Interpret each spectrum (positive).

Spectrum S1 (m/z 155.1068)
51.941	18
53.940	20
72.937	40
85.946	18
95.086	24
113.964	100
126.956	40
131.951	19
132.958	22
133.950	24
Ion formula probably C9H15O2+. This spectrum alone may not be enough to confirm it. Much of the strong signal is not assigned to this ion. RT 9.2 min.

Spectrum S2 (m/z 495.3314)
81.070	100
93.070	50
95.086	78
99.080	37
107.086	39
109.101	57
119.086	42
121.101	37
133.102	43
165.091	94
Small ions: 165.091 C10H13O2+, 133.102 C10H13+, 121.101 C9H13+, 119.086 C9H11+, 109.101 C8H13+, 107.086 C8H11+, 99.080 C6H11O+, 95.086 C7H11+, 93.070 C7H9+, 81.070 C6H9+. RT 4.8 min.

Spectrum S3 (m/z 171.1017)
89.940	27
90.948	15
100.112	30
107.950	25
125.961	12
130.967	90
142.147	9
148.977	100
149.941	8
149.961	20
Ion formula probably C9H15O3+. This spectrum alone may not be enough to confirm it. Much of the strong signal is not assigned to this ion. RT 9.0 min.

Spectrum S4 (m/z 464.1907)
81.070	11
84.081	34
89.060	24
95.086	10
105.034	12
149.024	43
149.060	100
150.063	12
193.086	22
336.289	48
The ion is C23H30NO9+. Likely class: Benzene and substituted derivatives. A better scan would help confirm this. (p = 0.91). RT 4.3 min.
Fragment ions: 193.086: C11H13O3+; 149.060: C9H9O2+; 149.024: C8H5O3+; 105.034: C7H5O+; 95.086: C7H11+; 89.060: C4H9O2+; 81.070: C6H9+

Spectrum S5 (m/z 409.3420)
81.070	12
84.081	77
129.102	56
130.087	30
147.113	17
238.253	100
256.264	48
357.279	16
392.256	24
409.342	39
Tentatively the lipid FA 18:2 amide of lysine (C24H44N2O3, [M+H]+). (p = 0.62). RT 4.9 min.
Fragment ions: 409.342: precursor; 256.264: C16H34NO+ loss of C8H11NO2; 238.253: C16H32N+ loss of C8H13NO3; 147.113: C6H15N2O2+; 130.087: C6H12NO2+; 129.102: C6H13N2O+; 84.081: C5H10N+; 81.070: C6H9+

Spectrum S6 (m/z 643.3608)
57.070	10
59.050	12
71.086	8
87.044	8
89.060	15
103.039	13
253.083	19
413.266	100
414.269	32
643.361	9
Ion formula probably C38H52NaO7+. (p = 0.71). RT 6.2 min.
Fragment ions: 643.361: precursor; 413.266: C24H38NaO4+; 253.083: C14H14NaO3+; 103.039: C4H7O3+; 87.044: C4H7O2+; 71.086: C5H11+; 59.050: C3H7O+; 57.070: C4H9+

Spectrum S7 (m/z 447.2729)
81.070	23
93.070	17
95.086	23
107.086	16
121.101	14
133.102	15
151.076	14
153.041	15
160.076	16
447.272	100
Ion formula probably C24H40NaO6+. A better scan would help confirm this. (p = 0.76). RT 4.6 min.
Fragment ions: 447.272: precursor; 151.076: C9H11O2+; 133.102: C10H13+; 121.101: C9H13+; 107.086: C8H11+; 95.086: C7H11+; 93.070: C7H9+; 81.070: C6H9+

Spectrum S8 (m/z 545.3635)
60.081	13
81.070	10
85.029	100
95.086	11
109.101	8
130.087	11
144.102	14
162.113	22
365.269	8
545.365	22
Small ions: 162.113 C7H16NO3+, 144.102 C7H14NO2+, 130.087 C6H12NO2+, 109.101 C8H13+, 95.086 C7H11+, 85.029 C4H5O2+, 81.070 C6H9+, 60.081 C3H10N+. Often a marker: 85.029 (the acylcarnitine marker); isomers are possible. RT 4.5 min.

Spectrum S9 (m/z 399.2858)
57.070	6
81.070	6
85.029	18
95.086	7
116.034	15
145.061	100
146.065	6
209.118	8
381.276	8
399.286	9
Ion formula probably C21H39N2O5+. A better scan would help confirm this. (p = 0.75). RT 5.2 min.
Fragment ions: 399.286: precursor; 381.276: C21H37N2O4+ loss of H2O; 209.118: C12H17O3+ loss of C9H22N2O2; 145.061: C5H9N2O3+; 116.034: C4H6NO3+; 95.086: C7H11+; 85.029: C4H5O2+; 81.070: C6H9+; 57.070: C4H9+

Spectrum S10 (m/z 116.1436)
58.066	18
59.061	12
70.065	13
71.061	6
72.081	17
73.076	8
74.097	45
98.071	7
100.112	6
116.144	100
Ion formula probably C7H18N+. Likely class: Organonitrogen compounds. (p = 0.61). RT 8.3 min.
Fragment ions: 116.144: precursor; 100.112: C6H14N+ loss of CH4; 74.097: C4H12N+ loss of C3H6; 72.081: C4H10N+ loss of C3H8; 58.066: C3H8N+ loss of C4H10

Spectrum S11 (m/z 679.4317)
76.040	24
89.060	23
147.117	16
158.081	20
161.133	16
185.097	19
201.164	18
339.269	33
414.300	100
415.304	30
Small ions: 161.133 C12H17+, 158.081 C7H12NO3+, 147.117 C11H15+, 89.060 C4H9O2+, 76.040 C2H6NO2+. Often a marker: 89.060 (polyethylene glycol unit); isomers are possible. RT 5.8 min.

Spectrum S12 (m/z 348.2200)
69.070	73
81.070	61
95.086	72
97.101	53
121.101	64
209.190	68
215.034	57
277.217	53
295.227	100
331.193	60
Precursor loses NH3 to 331.193. Small ions: 121.101 C9H13+, 97.101 C7H13+, 95.086 C7H11+, 81.070 C6H9+, 69.070 C5H9+. RT 4.5 min.

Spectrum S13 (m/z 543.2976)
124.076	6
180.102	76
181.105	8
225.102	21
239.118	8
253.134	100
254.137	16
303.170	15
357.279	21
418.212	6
Small ions: 124.076 C7H10NO+. RT 5.7 min.

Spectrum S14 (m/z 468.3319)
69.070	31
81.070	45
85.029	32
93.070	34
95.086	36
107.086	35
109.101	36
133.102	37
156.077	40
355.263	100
Ion formula probably C26H46NO6+. (p = 0.60). RT 4.6 min.
Fragment ions: 355.263: C24H35O2+ loss of C2H11NO4; 133.102: C10H13+; 109.101: C8H13+; 107.086: C8H11+; 95.086: C7H11+; 93.070: C7H9+; 85.029: C4H5O2+; 81.070: C6H9+; 69.070: C5H9+

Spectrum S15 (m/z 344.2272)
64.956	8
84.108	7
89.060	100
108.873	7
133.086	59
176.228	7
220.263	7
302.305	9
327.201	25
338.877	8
Precursor loses NH3 to 327.201. Small ions: 133.086 C6H13O3+, 89.060 C4H9O2+. Often a marker: 133.086 (polyethylene glycol unit), 89.060 (polyethylene glycol unit); isomers are possible. RT 9.9 min.

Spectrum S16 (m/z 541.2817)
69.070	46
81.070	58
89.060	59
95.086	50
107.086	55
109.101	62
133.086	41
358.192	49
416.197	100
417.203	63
Small ions: 133.086 C6H13O3+, 109.101 C8H13+, 107.086 C8H11+, 95.086 C7H11+, 89.060 C4H9O2+, 81.070 C6H9+, 69.070 C5H9+. Often a marker: 133.086 (polyethylene glycol unit), 89.060 (polyethylene glycol unit); isomers are possible. RT 4.4 min.

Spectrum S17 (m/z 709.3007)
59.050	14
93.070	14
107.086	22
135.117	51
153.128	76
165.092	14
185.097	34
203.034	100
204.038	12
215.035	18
C42H45O10+; most likely C42H44O10 as [M+H]+. No structure assigned. Likely class: Coumarins and derivatives. (p = 0.80). RT 6.8 min.
Possible structures (probability): C=C(C)C(CCC(C)=CCOc1c2ccoc2cc2oc(=O)ccc12)OC(C)(C)C(O)CCC(C)=CCOc1c2ccoc2cc2oc(=O)ccc12 as [M+H]+ (0.22); Paradisin A, CC(=CCOc1c2ccoc2cc2oc(=O)ccc12)CCC(OC(C)(C)C(O)CCC(C)=CCOc1c2ccoc2cc2oc(=O)ccc12)C(C)(C)O as [M+H-H2O]+ (0.15); CC(=CCOc1c2c(cc3occc13)OC1(C=C2)OC(CCC(C)=CCOc2c3ccoc3cc3oc(=O)ccc23)C(C)(C)O1)CCC1OC1(C)C as [M+H]+ (0.11); CC(=CCOC1=CC2(Oc3cc4occc4cc31)OC(CCC(C)=CCOc1c3ccoc3cc3oc(=O)ccc13)C(C)(C)O2)CCC1OC1(C)C as [M+H]+ (0.07); CC(=CCOc1c2ccoc2cc2oc(=O)ccc12)CCC(OC(C)(C)C(O)CCC(C)=CCOc1c2ccoc2cc2oc(=O)ccc12)=C(C)C as [M+H]+ (in silico) (0.03); something else (0.42)
Fragment ions: 215.035: C12H7O4+; 203.034: C11H7O4+; 185.097: C13H13O+; 165.092: C10H13O2+; 153.128: C10H17O+; 135.117: C10H15+; 107.086: C8H11+; 93.070: C7H9+; 59.050: C3H7O+

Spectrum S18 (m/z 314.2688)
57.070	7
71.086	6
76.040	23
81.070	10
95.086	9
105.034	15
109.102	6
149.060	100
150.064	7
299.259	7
Likely N-palmitoylglycine, CCCCCCCCCCCCCCCC(=O)NCC(=O)O or a close isomer (C18H35NO3, [M+H]+). RT 6.2 min.

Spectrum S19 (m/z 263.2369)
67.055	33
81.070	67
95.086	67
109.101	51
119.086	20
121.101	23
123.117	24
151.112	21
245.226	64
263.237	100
The ion is C18H31O+. Likely class: Fatty Acyls. (p = 1.00). RT 5.6 min.
Fragment ions: 263.237: precursor; 245.226: C18H29+ loss of H2O; 151.112: C10H15O+ loss of C8H16; 123.117: C9H15+ loss of C9H16O; 121.101: C9H13+ loss of C9H18O; 119.086: C9H11+ loss of C9H20O; 109.101: C8H13+ loss of C10H18O; 95.086: C7H11+ loss of C11H20O; 81.070: C6H9+ loss of C12H22O; 67.055: C5H7+ loss of C13H24O

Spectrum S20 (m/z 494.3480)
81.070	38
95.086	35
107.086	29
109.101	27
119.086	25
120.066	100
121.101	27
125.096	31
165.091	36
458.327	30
Likely Thr-UDCA, CC(O)C(NC(=O)CCC(C)C1CCC2C3C(O)CC4CC(O)CCC4(C)C3CCC12C)C(=O)O or a close isomer (C28H47NO6, [M+H]+). Likely class: Steroids and steroid derivatives. (p = 0.77). RT 4.4 min.
Fragment ions: 458.327: C28H44NO4+ loss of 2 H2O; 165.091: C10H13O2+; 125.096: C8H13O+; 121.101: C9H13+; 120.066: C4H10NO3+; 119.086: C9H11+; 109.101: C8H13+; 107.086: C8H11+; 95.086: C7H11+; 81.070: C6H9+

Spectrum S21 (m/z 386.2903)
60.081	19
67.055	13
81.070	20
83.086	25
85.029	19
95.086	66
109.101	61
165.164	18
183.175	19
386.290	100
C21H40NO5+; most likely C21H39NO5 as [M+H]+. No structure assigned. (p = 0.83). RT 4.4 min.
Fragment ions: 386.290: precursor; 183.175: C12H23O+; 165.164: C12H21+; 109.101: C8H13+; 95.086: C7H11+; 85.029: C4H5O2+; 83.086: C6H11+; 81.070: C6H9+; 67.055: C5H7+; 60.081: C3H10N+

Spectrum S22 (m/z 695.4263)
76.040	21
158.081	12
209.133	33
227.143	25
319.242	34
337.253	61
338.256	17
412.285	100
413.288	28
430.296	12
Ion formula probably C40H59N2O8+. (p = 0.55). RT 5.7 min.
Fragment ions: 430.296: C26H40NO4+; 412.285: C26H38NO3+; 337.253: C24H33O+; 319.242: C24H31+; 227.143: C16H19O+; 209.133: C16H17+; 158.081: C7H12NO3+; 76.040: C2H6NO2+

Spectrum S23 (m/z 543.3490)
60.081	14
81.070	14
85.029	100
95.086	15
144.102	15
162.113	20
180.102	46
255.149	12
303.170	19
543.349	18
Small ions: 162.113 C7H16NO3+, 144.102 C7H14NO2+, 95.086 C7H11+, 85.029 C4H5O2+, 81.070 C6H9+, 60.081 C3H10N+. Often a marker: 85.029 (the acylcarnitine marker); isomers are possible. Formula candidates: C24H51N2O11+, score 0.12. RT 4.3 min.

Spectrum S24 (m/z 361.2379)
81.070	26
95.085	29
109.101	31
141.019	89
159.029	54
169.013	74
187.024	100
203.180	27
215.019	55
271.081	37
Small ions: 159.029 C6H7O5+, 141.019 C6H5O4+, 109.101 C8H13+, 95.085 C7H11+, 81.070 C6H9+. RT 4.4 min.

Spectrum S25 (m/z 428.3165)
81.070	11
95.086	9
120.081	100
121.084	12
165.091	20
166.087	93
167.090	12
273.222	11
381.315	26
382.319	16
C27H42NO3+; most likely C27H41NO3 as [M+H]+. No structure assigned. Likely class: Carboxylic acids and derivatives. (p = 0.89). RT 6.6 min.
Fragment ions: 273.222: C19H29O+ loss of C8H13NO2; 166.087: C9H12NO2+; 165.091: C10H13O2+; 120.081: C8H10N+; 95.086: C7H11+; 81.070: C6H9+

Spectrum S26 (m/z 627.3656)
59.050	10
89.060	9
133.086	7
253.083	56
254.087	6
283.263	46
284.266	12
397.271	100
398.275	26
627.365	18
Ion formula probably C38H52NaO6+. (p = 0.53). RT 6.9 min.
Fragment ions: 627.365: precursor; 397.271: C24H38NaO3+; 283.263: C18H35O2+; 253.083: C14H14NaO3+; 59.050: C3H7O+

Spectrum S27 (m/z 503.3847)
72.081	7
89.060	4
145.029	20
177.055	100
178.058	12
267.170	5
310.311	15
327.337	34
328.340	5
C30H51N2O4+; most likely C30H50N2O4 as [M+H]+. No structure assigned. (p = 0.90). RT 6.3 min.
Possible structures for C30H50N2O4 [M+H]+ (probability): CCCCCCCCCCCCCCCC(=O)NCCCCNC(=O)C=Cc1ccc(O)c(OC)c1 (in silico) (0.21); something else (0.79)
Fragment ions: 327.337: C20H43N2O+ loss of C10H8O3; 310.311: C20H40NO+ loss of C10H11NO3; 267.170: C14H23N2O3+; 177.055: C10H9O3+; 145.029: C9H5O2+; 72.081: C4H10N+

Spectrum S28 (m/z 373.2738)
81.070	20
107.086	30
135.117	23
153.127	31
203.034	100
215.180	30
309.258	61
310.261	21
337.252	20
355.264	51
The ion is C24H37O3+. Likely class: Steroids and steroid derivatives. (p = 0.99). RT 6.1 min.
Fragment ions: 355.264: C24H35O2+ loss of H2O; 337.252: C24H33O+ loss of 2 H2O; 309.258: C23H33+ loss of CH2O2 + H2O; 215.180: C16H23+ loss of C8H14O3; 153.127: C10H17O+; 135.117: C10H15+; 107.086: C8H11+; 81.070: C6H9+

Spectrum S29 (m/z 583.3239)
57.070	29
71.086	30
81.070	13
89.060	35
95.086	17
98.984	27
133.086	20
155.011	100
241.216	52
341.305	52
Probably LPI 18:0, C27H53O12P, as [M+H-H2O]+. (p = 0.76). RT 5.8 min.
Fragment ions: 341.305: C21H41O3+; 241.216: C15H29O2+; 155.011: C3H8O5P+; 133.086: C6H13O3+; 98.984: H4O4P+; 95.086: C7H11+; 89.060: C4H9O2+; 81.070: C6H9+; 71.086: C5H11+; 57.070: C4H9+

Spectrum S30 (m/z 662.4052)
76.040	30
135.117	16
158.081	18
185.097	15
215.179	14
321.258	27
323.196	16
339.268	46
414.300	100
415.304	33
Small ions: 158.081 C7H12NO3+, 135.117 C10H15+, 76.040 C2H6NO2+. RT 6.4 min.

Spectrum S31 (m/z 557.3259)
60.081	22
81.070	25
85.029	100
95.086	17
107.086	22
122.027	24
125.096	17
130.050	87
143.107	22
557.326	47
Ion formula probably C28H49N2O7S+. This ion alone may not settle the call. (p = 0.66). RT 4.2 min.
Fragment ions: 557.326: precursor; 143.107: C8H15O2+; 130.050: C5H8NO3+; 125.096: C8H13O+; 122.027: C3H8NO2S+; 107.086: C8H11+; 95.086: C7H11+; 85.029: C4H5O2+; 81.070: C6H9+; 60.081: C3H10N+

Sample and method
Organism or sample type: Homo sapiens
MS platform: Q Exactive
Study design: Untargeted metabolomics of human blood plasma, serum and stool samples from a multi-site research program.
Study: U19 BEAM-Wake Forest Metabolomic Samples
Tags: Serum, Plasma, Fecal
